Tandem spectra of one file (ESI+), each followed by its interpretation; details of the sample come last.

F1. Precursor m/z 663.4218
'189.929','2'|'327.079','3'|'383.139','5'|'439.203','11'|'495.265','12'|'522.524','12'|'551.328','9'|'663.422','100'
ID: Composition C39H60NaO7+; not identified further. This ion alone may not settle the call. Eluted at 6.9 min.

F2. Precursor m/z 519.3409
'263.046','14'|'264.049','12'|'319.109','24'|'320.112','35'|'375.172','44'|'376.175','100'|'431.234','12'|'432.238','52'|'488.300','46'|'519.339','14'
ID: Candidate ion formulas, none certain: C29H47N2O6+, score 0.15. Precursor loses CH5N to 488.300. Eluted at 6.0 min.

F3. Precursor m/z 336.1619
'90.977','4'|'97.065','78' "C6H9O+"|'140.107','100' "C8H14NO+"|'222.093','4'|'223.079','26' "C12H15O2S+"|'240.105','12' "C12H18NO2S+ (C6H8O lost)"|'336.160','23' "C18H26NO3S+ precursor"
ID: Likely formula C18H25NO3S ([M+H]+, ion C18H26NO3S+). Eluted at 4.6 min.

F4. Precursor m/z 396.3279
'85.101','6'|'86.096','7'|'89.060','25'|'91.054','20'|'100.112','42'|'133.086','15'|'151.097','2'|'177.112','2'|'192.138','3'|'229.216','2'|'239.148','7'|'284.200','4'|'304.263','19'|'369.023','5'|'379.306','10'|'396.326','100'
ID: Low-mass fragments fit 133.086 C6H13O3+, 100.112 C6H14N+, 91.054 C7H7+, 89.060 C4H9O2+, 86.096 C5H12N+, 85.101 C6H13+. Often a marker: 133.086 (polyethylene glycol unit), 91.054 (benzyl or tropylium), 89.060 (polyethylene glycol unit); isomers are possible. Eluted at 5.1 min.

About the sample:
Sample origin: Homo sapiens
Acquired on: Q Exactive
Extract: methanol-water (1:1)
Material: tooth powder
Clinical group: no disease reported
Method: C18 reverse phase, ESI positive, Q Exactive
Project: phase2 1000 teeth
